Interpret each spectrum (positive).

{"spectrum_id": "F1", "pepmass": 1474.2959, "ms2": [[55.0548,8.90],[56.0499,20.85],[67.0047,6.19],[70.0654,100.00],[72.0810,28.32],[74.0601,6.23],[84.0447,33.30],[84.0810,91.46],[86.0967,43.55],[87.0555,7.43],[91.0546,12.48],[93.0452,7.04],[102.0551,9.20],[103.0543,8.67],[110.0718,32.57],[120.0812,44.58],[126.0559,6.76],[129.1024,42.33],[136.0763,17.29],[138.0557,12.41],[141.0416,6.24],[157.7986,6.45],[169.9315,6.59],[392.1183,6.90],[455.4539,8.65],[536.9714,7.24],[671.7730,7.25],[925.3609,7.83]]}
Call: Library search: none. No confident formula. Low-mass fragments fit 138.0557 C7H8NO2+, 136.0763 C8H10NO+, 126.0559 C6H8NO2+, 120.0812 C8H10N+, 103.0543 C8H7+, 102.0551 C4H8NO2+, 93.0452 C5H5N2+, 91.0546 C7H7+, 87.0555 C3H7N2O+, 86.0967 C5H12N+, 84.0810 C5H10N+, 84.0447 C4H6NO+, 74.0601 C3H8NO+, 72.0810 C4H10N+, 70.0654 C4H8N+, 56.0499 C3H6N+, 55.0548 C4H7+. Often a marker: 136.0763 (tyrosine immonium), 120.0812 (phenylalanine immonium), 86.0967 (leucine or isoleucine immonium); isomers are possible. RT 5.1 min.

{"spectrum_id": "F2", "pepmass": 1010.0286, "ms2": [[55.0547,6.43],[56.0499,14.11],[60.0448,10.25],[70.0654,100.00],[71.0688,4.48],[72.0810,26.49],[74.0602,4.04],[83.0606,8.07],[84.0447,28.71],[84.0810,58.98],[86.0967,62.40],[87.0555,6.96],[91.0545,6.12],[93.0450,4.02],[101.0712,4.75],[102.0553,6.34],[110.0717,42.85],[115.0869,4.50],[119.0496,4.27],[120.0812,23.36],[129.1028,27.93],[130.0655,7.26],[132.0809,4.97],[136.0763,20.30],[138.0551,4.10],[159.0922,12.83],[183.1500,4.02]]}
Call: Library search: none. No confident formula. Low-mass fragments fit 159.0922 C10H11N2+, 136.0763 C8H10NO+, 130.0655 C9H8N+, 129.1028 C6H13N2O+, 120.0812 C8H10N+, 102.0553 C4H8NO2+, 91.0545 C7H7+, 87.0555 C3H7N2O+, 86.0967 C5H12N+, 84.0810 C5H10N+, 84.0447 C4H6NO+, 83.0606 C4H7N2+, 72.0810 C4H10N+, 70.0654 C4H8N+, 60.0448 C2H6NO+, 56.0499 C3H6N+, 55.0547 C4H7+. Often a marker: 136.0763 (tyrosine immonium), 120.0812 (phenylalanine immonium), 86.0967 (leucine or isoleucine immonium); isomers are possible. RT 5.1 min.

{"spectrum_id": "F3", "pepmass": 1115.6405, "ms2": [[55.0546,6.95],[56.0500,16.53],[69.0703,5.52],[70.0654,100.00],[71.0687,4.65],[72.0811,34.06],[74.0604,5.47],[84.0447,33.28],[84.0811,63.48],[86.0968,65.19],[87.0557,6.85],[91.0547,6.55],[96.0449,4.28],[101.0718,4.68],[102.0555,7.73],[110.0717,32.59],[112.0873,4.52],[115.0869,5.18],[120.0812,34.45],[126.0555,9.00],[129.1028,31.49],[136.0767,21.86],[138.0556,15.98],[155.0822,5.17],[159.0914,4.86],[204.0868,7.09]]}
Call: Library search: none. No confident formula. Low-mass fragments fit 155.0822 C7H11N2O2+, 138.0556 C7H8NO2+, 136.0767 C8H10NO+, 129.1028 C6H13N2O+, 126.0555 C6H8NO2+, 120.0812 C8H10N+, 115.0869 C5H11N2O+, 102.0555 C4H8NO2+, 91.0547 C7H7+, 87.0557 C3H7N2O+, 86.0968 C5H12N+, 84.0811 C5H10N+, 84.0447 C4H6NO+, 74.0604 C3H8NO+, 72.0811 C4H10N+, 70.0654 C4H8N+, 69.0703 C5H9+, 56.0500 C3H6N+, 55.0546 C4H7+. Often a marker: 136.0767 (tyrosine immonium), 120.0812 (phenylalanine immonium), 86.0968 (leucine or isoleucine immonium); isomers are possible. RT 5.1 min.

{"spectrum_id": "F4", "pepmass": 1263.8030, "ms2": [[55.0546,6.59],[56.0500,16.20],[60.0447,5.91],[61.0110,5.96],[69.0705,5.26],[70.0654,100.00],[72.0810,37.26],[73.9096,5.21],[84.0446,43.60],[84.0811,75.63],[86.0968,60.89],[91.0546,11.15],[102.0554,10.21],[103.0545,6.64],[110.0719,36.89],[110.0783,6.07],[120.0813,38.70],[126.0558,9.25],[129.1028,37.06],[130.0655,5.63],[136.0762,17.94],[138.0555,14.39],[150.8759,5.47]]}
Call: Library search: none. No confident formula. Low-mass fragments fit 138.0555 C7H8NO2+, 136.0762 C8H10NO+, 130.0655 C9H8N+, 129.1028 C6H13N2O+, 126.0558 C6H8NO2+, 120.0813 C8H10N+, 103.0545 C8H7+, 102.0554 C4H8NO2+, 91.0546 C7H7+, 86.0968 C5H12N+, 84.0811 C5H10N+, 84.0446 C4H6NO+, 72.0810 C4H10N+, 70.0654 C4H8N+, 69.0705 C5H9+, 60.0447 C2H6NO+, 56.0500 C3H6N+, 55.0546 C4H7+. Often a marker: 136.0762 (tyrosine immonium), 120.0813 (phenylalanine immonium), 86.0968 (leucine or isoleucine immonium); isomers are possible. RT 5.2 min.

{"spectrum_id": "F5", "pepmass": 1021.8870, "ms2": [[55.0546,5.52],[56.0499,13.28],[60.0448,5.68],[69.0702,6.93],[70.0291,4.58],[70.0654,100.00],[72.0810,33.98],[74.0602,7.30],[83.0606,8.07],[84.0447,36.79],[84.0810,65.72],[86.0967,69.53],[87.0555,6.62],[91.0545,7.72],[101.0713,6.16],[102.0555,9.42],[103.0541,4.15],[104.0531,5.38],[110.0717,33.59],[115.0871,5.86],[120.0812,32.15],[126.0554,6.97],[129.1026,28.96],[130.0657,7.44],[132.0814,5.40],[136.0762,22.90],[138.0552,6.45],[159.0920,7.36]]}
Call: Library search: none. No confident formula. Low-mass fragments fit 159.0920 C10H11N2+, 136.0762 C8H10NO+, 132.0814 C9H10N+, 130.0657 C9H8N+, 126.0554 C6H8NO2+, 120.0812 C8H10N+, 115.0871 C5H11N2O+, 102.0555 C4H8NO2+, 101.0713 C4H9N2O+, 91.0545 C7H7+, 87.0555 C3H7N2O+, 86.0967 C5H12N+, 84.0810 C5H10N+, 84.0447 C4H6NO+, 83.0606 C4H7N2+, 74.0602 C3H8NO+, 72.0810 C4H10N+, 70.0654 C4H8N+, 69.0702 C5H9+, 60.0448 C2H6NO+, 56.0499 C3H6N+, 55.0546 C4H7+. Often a marker: 136.0762 (tyrosine immonium), 120.0812 (phenylalanine immonium), 86.0967 (leucine or isoleucine immonium); isomers are possible. RT 5.1 min.

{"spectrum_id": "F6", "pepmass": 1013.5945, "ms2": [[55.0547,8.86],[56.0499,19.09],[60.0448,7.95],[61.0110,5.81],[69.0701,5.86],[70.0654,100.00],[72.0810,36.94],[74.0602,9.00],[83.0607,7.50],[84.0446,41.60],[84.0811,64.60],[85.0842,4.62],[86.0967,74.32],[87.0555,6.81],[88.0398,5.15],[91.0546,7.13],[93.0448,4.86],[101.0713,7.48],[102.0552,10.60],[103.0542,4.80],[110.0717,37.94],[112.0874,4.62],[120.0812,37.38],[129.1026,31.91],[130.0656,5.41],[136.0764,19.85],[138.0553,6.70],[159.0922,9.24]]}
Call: C54H90N2NaO10S2+; most likely C27H45NO5S as [2M+Na]+. No structure assigned. Likely class: Steroids and steroid derivatives. Another ion of the same compound would help confirm this. (p = 0.77). RT 5.2 min.
Peaks:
  55.0547 C4H7+
  56.0499 C3H6N+
  60.0448 C2H6NO+
  61.0110 C2H5S+
  69.0701 C5H9+
  70.0654 C4H8N+
  72.0810 C4H10N+
  74.0602 C3H8NO+
  83.0607 C4H7N2+
  84.0446 C4H6NO+
  84.0811 C5H10N+
  86.0967 C5H12N+
  87.0555 C3H7N2O+
  88.0398 C3H6NO2+
  91.0546 C7H7+
  93.0448 C5H5N2+
  101.0713 C4H9N2O+
  102.0552 C4H8NO2+
  103.0542 C8H7+
  120.0812 C8H10N+
  129.1026 C6H13N2O+
  130.0656 C9H8N+
  136.0764 C8H10NO+
  138.0553 C7H8NO2+
  159.0922 C10H11N2+

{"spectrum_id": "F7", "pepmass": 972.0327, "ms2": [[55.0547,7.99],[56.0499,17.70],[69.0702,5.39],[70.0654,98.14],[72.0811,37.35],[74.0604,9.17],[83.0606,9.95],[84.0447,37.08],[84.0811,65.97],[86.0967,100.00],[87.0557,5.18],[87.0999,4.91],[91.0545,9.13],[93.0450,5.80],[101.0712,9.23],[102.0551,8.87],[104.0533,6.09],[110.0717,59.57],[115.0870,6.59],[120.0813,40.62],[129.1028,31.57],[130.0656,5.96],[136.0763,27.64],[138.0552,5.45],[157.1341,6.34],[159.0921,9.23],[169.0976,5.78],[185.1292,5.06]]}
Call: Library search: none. No confident formula. Low-mass fragments fit 159.0921 C10H11N2+, 157.1341 C8H17N2O+, 136.0763 C8H10NO+, 130.0656 C9H8N+, 129.1028 C6H13N2O+, 120.0813 C8H10N+, 115.0870 C5H11N2O+, 102.0551 C4H8NO2+, 101.0712 C4H9N2O+, 93.0450 C5H5N2+, 91.0545 C7H7+, 87.0557 C3H7N2O+, 86.0967 C5H12N+, 84.0811 C5H10N+, 84.0447 C4H6NO+, 83.0606 C4H7N2+, 74.0604 C3H8NO+, 72.0811 C4H10N+, 70.0654 C4H8N+, 69.0702 C5H9+, 56.0499 C3H6N+, 55.0547 C4H7+. Often a marker: 136.0763 (tyrosine immonium), 120.0813 (phenylalanine immonium), 86.0967 (leucine or isoleucine immonium); isomers are possible. RT 5.2 min.

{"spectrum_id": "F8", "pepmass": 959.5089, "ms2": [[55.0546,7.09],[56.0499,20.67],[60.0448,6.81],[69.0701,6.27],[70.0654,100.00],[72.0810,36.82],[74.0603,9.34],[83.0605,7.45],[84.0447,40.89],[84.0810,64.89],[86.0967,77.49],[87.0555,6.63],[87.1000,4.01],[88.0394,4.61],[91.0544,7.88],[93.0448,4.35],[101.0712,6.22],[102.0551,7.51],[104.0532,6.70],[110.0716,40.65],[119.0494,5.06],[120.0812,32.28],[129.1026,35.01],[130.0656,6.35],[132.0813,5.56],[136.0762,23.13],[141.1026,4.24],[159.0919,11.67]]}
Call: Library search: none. No confident formula. Low-mass fragments fit 159.0919 C10H11N2+, 136.0762 C8H10NO+, 132.0813 C9H10N+, 130.0656 C9H8N+, 120.0812 C8H10N+, 110.0716 C5H8N3+, 102.0551 C4H8NO2+, 101.0712 C4H9N2O+, 91.0544 C7H7+, 87.0555 C3H7N2O+, 86.0967 C5H12N+, 84.0810 C5H10N+, 84.0447 C4H6NO+, 83.0605 C4H7N2+, 74.0603 C3H8NO+, 72.0810 C4H10N+, 70.0654 C4H8N+, 69.0701 C5H9+, 60.0448 C2H6NO+, 56.0499 C3H6N+, 55.0546 C4H7+. Often a marker: 136.0762 (tyrosine immonium), 120.0812 (phenylalanine immonium), 110.0716 (histidine immonium); isomers are possible. RT 5.1 min.

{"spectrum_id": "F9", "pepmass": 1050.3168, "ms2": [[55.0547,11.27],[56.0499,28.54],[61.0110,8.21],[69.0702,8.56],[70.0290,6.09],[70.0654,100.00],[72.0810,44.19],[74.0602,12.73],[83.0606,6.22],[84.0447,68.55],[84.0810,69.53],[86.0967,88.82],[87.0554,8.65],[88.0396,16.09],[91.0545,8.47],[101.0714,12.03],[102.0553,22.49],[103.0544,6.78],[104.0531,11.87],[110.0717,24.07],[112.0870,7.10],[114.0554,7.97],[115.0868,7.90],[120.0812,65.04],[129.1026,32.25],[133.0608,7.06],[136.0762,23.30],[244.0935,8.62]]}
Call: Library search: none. No confident formula. Low-mass fragments fit 136.0762 C8H10NO+, 129.1026 C6H13N2O+, 120.0812 C8H10N+, 115.0868 C5H11N2O+, 114.0554 C5H8NO2+, 112.0870 C5H10N3+, 110.0717 C5H8N3+, 103.0544 C8H7+, 102.0553 C4H8NO2+, 101.0714 C4H9N2O+, 91.0545 C7H7+, 88.0396 C3H6NO2+, 87.0554 C3H7N2O+, 86.0967 C5H12N+, 84.0810 C5H10N+, 84.0447 C4H6NO+, 83.0606 C4H7N2+, 74.0602 C3H8NO+, 72.0810 C4H10N+, 70.0654 C4H8N+, 70.0290 C3H4NO+, 69.0702 C5H9+, 56.0499 C3H6N+, 55.0547 C4H7+. Often a marker: 136.0762 (tyrosine immonium), 120.0812 (phenylalanine immonium), 110.0717 (histidine immonium); isomers are possible. RT 5.2 min.

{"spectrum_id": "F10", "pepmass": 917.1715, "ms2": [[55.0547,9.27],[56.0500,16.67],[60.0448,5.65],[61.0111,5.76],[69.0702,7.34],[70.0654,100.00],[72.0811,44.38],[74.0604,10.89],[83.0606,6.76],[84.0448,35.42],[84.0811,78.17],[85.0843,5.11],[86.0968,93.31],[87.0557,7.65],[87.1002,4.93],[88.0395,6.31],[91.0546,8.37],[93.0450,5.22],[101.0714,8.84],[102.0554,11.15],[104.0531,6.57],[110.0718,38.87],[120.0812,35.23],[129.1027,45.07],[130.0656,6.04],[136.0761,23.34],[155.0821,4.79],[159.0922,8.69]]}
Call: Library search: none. No confident formula. Low-mass fragments fit 159.0922 C10H11N2+, 130.0656 C9H8N+, 129.1027 C6H13N2O+, 120.0812 C8H10N+, 102.0554 C4H8NO2+, 101.0714 C4H9N2O+, 93.0450 C5H5N2+, 91.0546 C7H7+, 88.0395 C3H6NO2+, 87.0557 C3H7N2O+, 86.0968 C5H12N+, 84.0811 C5H10N+, 84.0448 C4H6NO+, 83.0606 C4H7N2+, 74.0604 C3H8NO+, 72.0811 C4H10N+, 70.0654 C4H8N+, 69.0702 C5H9+, 60.0448 C2H6NO+, 56.0500 C3H6N+, 55.0547 C4H7+. Often a marker: 120.0812 (phenylalanine immonium), 86.0968 (leucine or isoleucine immonium), 84.0811 (lysine or pipecolate immonium); isomers are possible. RT 5.1 min.

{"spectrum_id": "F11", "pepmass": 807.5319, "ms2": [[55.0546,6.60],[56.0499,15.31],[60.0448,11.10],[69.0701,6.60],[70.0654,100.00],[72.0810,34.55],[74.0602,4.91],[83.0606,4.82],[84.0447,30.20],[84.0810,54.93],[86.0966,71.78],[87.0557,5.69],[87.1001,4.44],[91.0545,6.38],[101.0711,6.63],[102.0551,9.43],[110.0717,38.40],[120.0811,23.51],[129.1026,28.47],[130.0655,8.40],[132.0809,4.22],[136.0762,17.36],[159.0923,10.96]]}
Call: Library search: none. No confident formula. Low-mass fragments fit 159.0923 C10H11N2+, 136.0762 C8H10NO+, 130.0655 C9H8N+, 120.0811 C8H10N+, 102.0551 C4H8NO2+, 101.0711 C4H9N2O+, 91.0545 C7H7+, 87.0557 C3H7N2O+, 86.0966 C5H12N+, 84.0810 C5H10N+, 84.0447 C4H6NO+, 72.0810 C4H10N+, 70.0654 C4H8N+, 69.0701 C5H9+, 60.0448 C2H6NO+, 56.0499 C3H6N+, 55.0546 C4H7+. Often a marker: 136.0762 (tyrosine immonium), 120.0811 (phenylalanine immonium), 86.0966 (leucine or isoleucine immonium); isomers are possible. RT 5.1 min.

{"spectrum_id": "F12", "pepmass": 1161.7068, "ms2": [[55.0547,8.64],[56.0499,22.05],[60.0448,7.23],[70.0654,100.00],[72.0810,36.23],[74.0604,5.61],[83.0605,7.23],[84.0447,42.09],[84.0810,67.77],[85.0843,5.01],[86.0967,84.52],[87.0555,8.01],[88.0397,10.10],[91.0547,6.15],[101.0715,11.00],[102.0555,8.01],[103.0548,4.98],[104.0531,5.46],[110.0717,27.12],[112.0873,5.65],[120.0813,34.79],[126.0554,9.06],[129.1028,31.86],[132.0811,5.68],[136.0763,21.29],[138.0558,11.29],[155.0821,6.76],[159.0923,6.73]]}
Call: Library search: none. No confident formula. Low-mass fragments fit 159.0923 C10H11N2+, 155.0821 C7H11N2O2+, 138.0558 C7H8NO2+, 136.0763 C8H10NO+, 132.0811 C9H10N+, 129.1028 C6H13N2O+, 126.0554 C6H8NO2+, 120.0813 C8H10N+, 112.0873 C5H10N3+, 102.0555 C4H8NO2+, 101.0715 C4H9N2O+, 91.0547 C7H7+, 88.0397 C3H6NO2+, 87.0555 C3H7N2O+, 86.0967 C5H12N+, 84.0810 C5H10N+, 84.0447 C4H6NO+, 83.0605 C4H7N2+, 74.0604 C3H8NO+, 72.0810 C4H10N+, 70.0654 C4H8N+, 60.0448 C2H6NO+, 56.0499 C3H6N+, 55.0547 C4H7+. Often a marker: 136.0763 (tyrosine immonium), 120.0813 (phenylalanine immonium), 86.0967 (leucine or isoleucine immonium); isomers are possible. RT 5.2 min.

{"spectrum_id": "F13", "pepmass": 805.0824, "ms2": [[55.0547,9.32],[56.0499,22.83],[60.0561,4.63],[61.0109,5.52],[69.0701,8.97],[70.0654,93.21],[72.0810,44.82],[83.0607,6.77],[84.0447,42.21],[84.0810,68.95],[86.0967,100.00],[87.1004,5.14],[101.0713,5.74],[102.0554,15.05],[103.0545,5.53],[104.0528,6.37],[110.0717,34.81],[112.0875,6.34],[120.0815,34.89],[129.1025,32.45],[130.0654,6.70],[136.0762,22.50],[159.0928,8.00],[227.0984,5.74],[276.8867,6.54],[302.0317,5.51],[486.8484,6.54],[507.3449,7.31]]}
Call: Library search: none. No confident formula. Low-mass fragments fit 136.0762 C8H10NO+, 130.0654 C9H8N+, 120.0815 C8H10N+, 103.0545 C8H7+, 102.0554 C4H8NO2+, 101.0713 C4H9N2O+, 86.0967 C5H12N+, 84.0810 C5H10N+, 84.0447 C4H6NO+, 83.0607 C4H7N2+, 72.0810 C4H10N+, 70.0654 C4H8N+, 69.0701 C5H9+, 56.0499 C3H6N+, 55.0547 C4H7+. Often a marker: 136.0762 (tyrosine immonium), 120.0815 (phenylalanine immonium), 86.0967 (leucine or isoleucine immonium); isomers are possible. RT 5.2 min.

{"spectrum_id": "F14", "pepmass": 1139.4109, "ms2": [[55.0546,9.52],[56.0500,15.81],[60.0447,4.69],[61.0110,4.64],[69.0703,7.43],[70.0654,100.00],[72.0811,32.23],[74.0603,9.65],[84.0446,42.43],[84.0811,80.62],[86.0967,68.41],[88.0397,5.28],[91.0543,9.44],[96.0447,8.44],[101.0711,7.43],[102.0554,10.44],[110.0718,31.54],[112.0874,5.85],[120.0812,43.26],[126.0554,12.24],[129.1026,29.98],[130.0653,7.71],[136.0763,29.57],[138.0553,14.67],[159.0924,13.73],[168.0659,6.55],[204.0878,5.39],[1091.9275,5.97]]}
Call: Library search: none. No confident formula. Low-mass fragments fit 159.0924 C10H11N2+, 136.0763 C8H10NO+, 130.0653 C9H8N+, 129.1026 C6H13N2O+, 126.0554 C6H8NO2+, 120.0812 C8H10N+, 102.0554 C4H8NO2+, 101.0711 C4H9N2O+, 96.0447 C5H6NO+, 91.0543 C7H7+, 88.0397 C3H6NO2+, 86.0967 C5H12N+, 84.0811 C5H10N+, 84.0446 C4H6NO+, 74.0603 C3H8NO+, 72.0811 C4H10N+, 70.0654 C4H8N+, 69.0703 C5H9+, 56.0500 C3H6N+, 55.0546 C4H7+. Often a marker: 136.0763 (tyrosine immonium), 120.0812 (phenylalanine immonium), 86.0967 (leucine or isoleucine immonium); isomers are possible. RT 5.3 min.

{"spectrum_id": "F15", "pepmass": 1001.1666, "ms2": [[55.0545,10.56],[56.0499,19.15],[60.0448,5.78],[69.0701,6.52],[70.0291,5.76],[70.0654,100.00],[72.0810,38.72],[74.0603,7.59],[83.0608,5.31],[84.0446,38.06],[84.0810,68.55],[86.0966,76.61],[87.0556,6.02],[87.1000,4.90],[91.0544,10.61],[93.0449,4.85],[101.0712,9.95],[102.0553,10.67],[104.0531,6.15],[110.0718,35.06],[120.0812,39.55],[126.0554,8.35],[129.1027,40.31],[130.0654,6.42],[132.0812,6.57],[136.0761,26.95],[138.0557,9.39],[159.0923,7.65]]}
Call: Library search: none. No confident formula. Low-mass fragments fit 159.0923 C10H11N2+, 138.0557 C7H8NO2+, 136.0761 C8H10NO+, 132.0812 C9H10N+, 130.0654 C9H8N+, 129.1027 C6H13N2O+, 126.0554 C6H8NO2+, 120.0812 C8H10N+, 102.0553 C4H8NO2+, 101.0712 C4H9N2O+, 91.0544 C7H7+, 87.0556 C3H7N2O+, 86.0966 C5H12N+, 84.0810 C5H10N+, 84.0446 C4H6NO+, 83.0608 C4H7N2+, 74.0603 C3H8NO+, 72.0810 C4H10N+, 70.0654 C4H8N+, 70.0291 C3H4NO+, 69.0701 C5H9+, 60.0448 C2H6NO+, 56.0499 C3H6N+, 55.0545 C4H7+. Often a marker: 136.0761 (tyrosine immonium), 120.0812 (phenylalanine immonium), 86.0966 (leucine or isoleucine immonium); isomers are possible. RT 5.1 min.

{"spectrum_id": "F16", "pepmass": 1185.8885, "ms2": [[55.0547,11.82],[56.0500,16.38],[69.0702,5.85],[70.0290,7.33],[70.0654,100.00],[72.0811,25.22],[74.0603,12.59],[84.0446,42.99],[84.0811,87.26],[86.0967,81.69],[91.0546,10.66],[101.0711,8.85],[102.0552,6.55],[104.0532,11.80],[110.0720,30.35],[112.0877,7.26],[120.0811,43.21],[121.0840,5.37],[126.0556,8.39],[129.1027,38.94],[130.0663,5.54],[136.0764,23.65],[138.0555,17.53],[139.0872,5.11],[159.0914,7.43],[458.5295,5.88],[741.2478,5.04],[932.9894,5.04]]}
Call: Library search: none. No confident formula. Low-mass fragments fit 159.0914 C10H11N2+, 139.0872 C7H11N2O+, 138.0555 C7H8NO2+, 136.0764 C8H10NO+, 130.0663 C9H8N+, 129.1027 C6H13N2O+, 126.0556 C6H8NO2+, 120.0811 C8H10N+, 102.0552 C4H8NO2+, 101.0711 C4H9N2O+, 91.0546 C7H7+, 86.0967 C5H12N+, 84.0811 C5H10N+, 84.0446 C4H6NO+, 74.0603 C3H8NO+, 72.0811 C4H10N+, 70.0654 C4H8N+, 70.0290 C3H4NO+, 69.0702 C5H9+, 56.0500 C3H6N+, 55.0547 C4H7+. Often a marker: 136.0764 (tyrosine immonium), 120.0811 (phenylalanine immonium), 86.0967 (leucine or isoleucine immonium); isomers are possible. RT 5.3 min.

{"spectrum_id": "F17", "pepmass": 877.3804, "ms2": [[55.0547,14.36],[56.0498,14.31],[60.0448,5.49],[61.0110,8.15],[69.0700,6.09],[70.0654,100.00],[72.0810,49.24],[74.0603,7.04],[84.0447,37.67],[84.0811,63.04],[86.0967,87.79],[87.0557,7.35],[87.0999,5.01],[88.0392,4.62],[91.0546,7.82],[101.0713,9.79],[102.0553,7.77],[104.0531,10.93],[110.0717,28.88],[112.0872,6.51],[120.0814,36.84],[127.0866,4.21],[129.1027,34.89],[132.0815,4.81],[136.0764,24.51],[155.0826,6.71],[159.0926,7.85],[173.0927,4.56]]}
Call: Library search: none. No confident formula. Low-mass fragments fit 159.0926 C10H11N2+, 136.0764 C8H10NO+, 129.1027 C6H13N2O+, 120.0814 C8H10N+, 112.0872 C5H10N3+, 102.0553 C4H8NO2+, 101.0713 C4H9N2O+, 91.0546 C7H7+, 87.0557 C3H7N2O+, 86.0967 C5H12N+, 84.0811 C5H10N+, 84.0447 C4H6NO+, 74.0603 C3H8NO+, 72.0810 C4H10N+, 70.0654 C4H8N+, 69.0700 C5H9+, 60.0448 C2H6NO+, 56.0498 C3H6N+, 55.0547 C4H7+. Often a marker: 136.0764 (tyrosine immonium), 120.0814 (phenylalanine immonium), 86.0967 (leucine or isoleucine immonium); isomers are possible. RT 5.2 min.

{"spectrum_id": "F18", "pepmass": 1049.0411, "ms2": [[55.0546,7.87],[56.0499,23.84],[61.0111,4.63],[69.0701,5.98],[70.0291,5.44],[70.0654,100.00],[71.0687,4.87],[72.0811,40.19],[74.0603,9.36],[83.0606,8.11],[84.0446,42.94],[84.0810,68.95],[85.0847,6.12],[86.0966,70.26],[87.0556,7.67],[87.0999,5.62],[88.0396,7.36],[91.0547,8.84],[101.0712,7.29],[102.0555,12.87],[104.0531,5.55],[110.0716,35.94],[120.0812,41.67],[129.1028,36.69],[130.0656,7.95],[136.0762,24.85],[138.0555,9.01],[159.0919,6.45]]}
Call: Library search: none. No confident formula. Low-mass fragments fit 159.0919 C10H11N2+, 138.0555 C7H8NO2+, 136.0762 C8H10NO+, 130.0656 C9H8N+, 129.1028 C6H13N2O+, 120.0812 C8H10N+, 110.0716 C5H8N3+, 102.0555 C4H8NO2+, 101.0712 C4H9N2O+, 91.0547 C7H7+, 88.0396 C3H6NO2+, 87.0556 C3H7N2O+, 86.0966 C5H12N+, 84.0810 C5H10N+, 84.0446 C4H6NO+, 83.0606 C4H7N2+, 74.0603 C3H8NO+, 72.0811 C4H10N+, 70.0654 C4H8N+, 70.0291 C3H4NO+, 69.0701 C5H9+, 56.0499 C3H6N+, 55.0546 C4H7+. Often a marker: 136.0762 (tyrosine immonium), 120.0812 (phenylalanine immonium), 110.0716 (histidine immonium); isomers are possible. RT 5.2 min.

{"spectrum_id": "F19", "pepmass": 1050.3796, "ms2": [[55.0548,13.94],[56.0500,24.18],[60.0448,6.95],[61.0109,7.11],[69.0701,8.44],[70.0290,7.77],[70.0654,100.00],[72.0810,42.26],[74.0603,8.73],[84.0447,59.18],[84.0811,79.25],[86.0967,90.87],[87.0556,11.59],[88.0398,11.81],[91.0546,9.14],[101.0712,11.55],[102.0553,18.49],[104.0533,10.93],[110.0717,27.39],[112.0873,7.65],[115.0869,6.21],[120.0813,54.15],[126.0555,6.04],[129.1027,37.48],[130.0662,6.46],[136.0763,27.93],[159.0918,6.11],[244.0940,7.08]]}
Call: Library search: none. No confident formula. Low-mass fragments fit 159.0918 C10H11N2+, 136.0763 C8H10NO+, 130.0662 C9H8N+, 129.1027 C6H13N2O+, 126.0555 C6H8NO2+, 120.0813 C8H10N+, 115.0869 C5H11N2O+, 112.0873 C5H10N3+, 102.0553 C4H8NO2+, 101.0712 C4H9N2O+, 91.0546 C7H7+, 88.0398 C3H6NO2+, 87.0556 C3H7N2O+, 86.0967 C5H12N+, 84.0811 C5H10N+, 84.0447 C4H6NO+, 74.0603 C3H8NO+, 72.0810 C4H10N+, 70.0654 C4H8N+, 70.0290 C3H4NO+, 69.0701 C5H9+, 60.0448 C2H6NO+, 56.0500 C3H6N+, 55.0548 C4H7+. Often a marker: 136.0763 (tyrosine immonium), 120.0813 (phenylalanine immonium), 86.0967 (leucine or isoleucine immonium); isomers are possible. RT 5.3 min.

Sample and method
Sample origin: Mus musculus
Mass spectrometer: Q Exactive
Study: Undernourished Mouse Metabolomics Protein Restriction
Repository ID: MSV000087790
